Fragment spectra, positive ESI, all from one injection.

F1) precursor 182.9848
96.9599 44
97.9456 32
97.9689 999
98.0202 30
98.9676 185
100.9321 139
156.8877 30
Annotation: Reads as inorganic or metal-containing ion. (p = 0.80). Elutes at 404 s.

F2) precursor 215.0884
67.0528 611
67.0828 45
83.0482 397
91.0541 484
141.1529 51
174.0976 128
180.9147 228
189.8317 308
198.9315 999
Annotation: Ion C14H15S+, likely [M+H]+ of C14H14S; structure open. Much of the strong signal is not assigned to this ion. Elutes at 397 s.

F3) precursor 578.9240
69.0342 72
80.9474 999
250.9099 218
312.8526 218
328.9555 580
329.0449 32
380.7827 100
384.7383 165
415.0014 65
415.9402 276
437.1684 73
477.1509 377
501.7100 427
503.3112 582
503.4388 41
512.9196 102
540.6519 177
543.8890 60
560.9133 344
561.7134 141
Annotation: Reads as inorganic or metal-containing ion. (p = 0.65). Elutes at 394 s.

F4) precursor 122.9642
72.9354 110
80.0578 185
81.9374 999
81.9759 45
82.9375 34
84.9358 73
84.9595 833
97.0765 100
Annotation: Reads as inorganic or metal-containing ion. (p = 0.80). Elutes at 407 s.

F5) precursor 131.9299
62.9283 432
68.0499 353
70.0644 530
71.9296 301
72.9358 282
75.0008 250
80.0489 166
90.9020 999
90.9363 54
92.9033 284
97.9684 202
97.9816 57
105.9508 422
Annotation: Reads as inorganic or metal-containing ion. (p = 0.65). Elutes at 410 s.

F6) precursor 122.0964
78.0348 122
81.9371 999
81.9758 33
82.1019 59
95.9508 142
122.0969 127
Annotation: Tentative composition C8H12N+. Much of the strong signal is not assigned to this ion. Elutes at 407 s.

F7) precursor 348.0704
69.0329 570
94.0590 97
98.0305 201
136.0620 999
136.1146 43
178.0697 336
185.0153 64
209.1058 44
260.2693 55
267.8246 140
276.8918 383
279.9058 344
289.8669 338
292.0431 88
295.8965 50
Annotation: Tentatively adenosine 5'-monophosphate, Nc1ncnc2c1ncn2C1OC(COP(=O)(O)O)C(O)C1O or a related isomer (C10H14N5O7P, [M+H]+). (p = 0.65). Elutes at 391 s.
Possible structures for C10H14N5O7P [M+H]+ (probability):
  30% 2'-Adenylic acid, Nc1ncnc2c1ncn2C1OC(CO)C(O)C1OP(=O)(O)O
  7% 3'-AMP, Nc1ncnc2c1ncn2C1OC(CO)C(OP(=O)(O)O)C1O
  4% adenosine 5'-monophosphate, Nc1ncnc2c1ncn2C1OC(COP(=O)(O)O)C(O)C1O
  59% none of these

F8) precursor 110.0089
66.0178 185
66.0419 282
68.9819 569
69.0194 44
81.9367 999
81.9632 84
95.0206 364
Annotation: Reads as inorganic or metal-containing ion. This scan alone may not settle the call. (p = 0.78). Elutes at 402 s.

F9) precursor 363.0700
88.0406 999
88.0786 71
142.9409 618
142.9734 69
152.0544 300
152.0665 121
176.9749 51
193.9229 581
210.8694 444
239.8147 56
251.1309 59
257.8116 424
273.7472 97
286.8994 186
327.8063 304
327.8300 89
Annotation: Reads as inorganic or metal-containing ion. (p = 0.65). Elutes at 391 s.

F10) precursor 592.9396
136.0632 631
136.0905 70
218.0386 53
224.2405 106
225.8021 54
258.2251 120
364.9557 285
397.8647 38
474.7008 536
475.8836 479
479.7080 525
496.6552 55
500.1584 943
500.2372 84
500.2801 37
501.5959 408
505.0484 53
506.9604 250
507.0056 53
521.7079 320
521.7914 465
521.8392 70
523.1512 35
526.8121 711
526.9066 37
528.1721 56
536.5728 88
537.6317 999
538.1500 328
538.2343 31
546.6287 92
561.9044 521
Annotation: Reads as inorganic or metal-containing ion. (p = 0.65). Elutes at 399 s.

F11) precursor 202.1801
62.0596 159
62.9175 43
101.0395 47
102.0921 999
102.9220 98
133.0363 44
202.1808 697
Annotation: [M+H]+ of C11H23NO2, probably 4-Hydroxy-1-(2-hydroxyethyl)-2,2,6,6-tetramethylpiperidine, CC1(C)CC(O)CC(C)(C)N1CCO. (p = 0.82). Elutes at 396 s.
Possible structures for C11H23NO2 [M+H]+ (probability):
  82% 4-Hydroxy-1-(2-hydroxyethyl)-2,2,6,6-tetramethylpiperidine, CC1(C)CC(O)CC(C)(C)N1CCO
  18% none of these

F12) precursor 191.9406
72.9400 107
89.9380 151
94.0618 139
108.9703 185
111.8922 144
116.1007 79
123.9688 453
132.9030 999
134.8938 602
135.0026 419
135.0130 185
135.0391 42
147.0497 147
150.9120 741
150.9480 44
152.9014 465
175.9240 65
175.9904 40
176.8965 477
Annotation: Reads as inorganic or metal-containing ion. (p = 0.65). Elutes at 402 s.

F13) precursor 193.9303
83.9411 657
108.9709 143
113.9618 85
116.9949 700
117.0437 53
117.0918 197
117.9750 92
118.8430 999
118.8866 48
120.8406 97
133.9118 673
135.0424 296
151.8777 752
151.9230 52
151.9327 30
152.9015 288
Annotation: Reads as inorganic or metal-containing ion. (p = 0.65). Elutes at 394 s.

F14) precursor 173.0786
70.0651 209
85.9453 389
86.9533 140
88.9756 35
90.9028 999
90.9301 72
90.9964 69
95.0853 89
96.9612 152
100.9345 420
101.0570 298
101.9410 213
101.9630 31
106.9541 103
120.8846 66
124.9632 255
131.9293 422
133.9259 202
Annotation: Reads as inorganic or metal-containing ion. This scan alone may not settle the call. (p = 0.76). Elutes at 402 s.

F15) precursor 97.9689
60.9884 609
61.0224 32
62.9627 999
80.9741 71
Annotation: Reads as inorganic or metal-containing ion. (p = 0.80). Elutes at 393 s.

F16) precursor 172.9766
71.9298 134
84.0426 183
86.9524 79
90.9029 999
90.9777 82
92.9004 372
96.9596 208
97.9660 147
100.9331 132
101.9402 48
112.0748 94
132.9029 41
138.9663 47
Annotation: Reads as inorganic or metal-containing ion. (p = 0.65). Elutes at 402 s.

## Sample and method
Organism: Homo sapiens
Instrument: 6540 Q-TOF LC/MS
Study design: Human MAIT cells from healthy donors were stimulated for 16 h with cytokines (IL-12/IL-18), anti-CD3/CD28 antibodies or both, and compared with unstimulated cells. The study asks how TCR-dependent and TCR-independent stimulation change the intracellular metabolome.
Preparation in this study: Intracellular metabolites extracted with cold acetonitrile/water and methanol:ACN:water; HSS T3 C18 reversed-phase UPLC, Agilent 6540 Q-TOF, positive mode, data-dependent MS/MS.
Treatment: anti-CD3/CD28 antibodies
Time: 16 h
Material: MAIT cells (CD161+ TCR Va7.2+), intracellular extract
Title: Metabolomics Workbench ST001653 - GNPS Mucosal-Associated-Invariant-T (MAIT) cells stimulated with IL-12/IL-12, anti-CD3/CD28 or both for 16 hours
